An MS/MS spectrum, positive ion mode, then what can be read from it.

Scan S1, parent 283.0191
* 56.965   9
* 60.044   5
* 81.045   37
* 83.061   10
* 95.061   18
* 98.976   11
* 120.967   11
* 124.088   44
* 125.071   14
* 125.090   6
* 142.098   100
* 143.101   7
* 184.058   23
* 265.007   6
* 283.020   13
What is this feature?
Candidate ion formulas, none certain: C10H12BrN4O+ 0.19. Neutral losses: C6H10O5 to 120.967. Low-mass fragments fit 60.044 C2H6NO+. tR 32 s.

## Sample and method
MS platform: impact II
This injection: material: standard mixture of 134 endogenous metabolites; run type: standard; dose: High concentration; method: reversed-phase, positive mode
Data set: MetaboLights MTBLS1572 - GNPS Comparison of Full-Scan, Data-Dependent, and Data-Independent Acquisition Modes in Liquid Chromatography-Mass Spectrometry Based Untargeted Metabolomics.
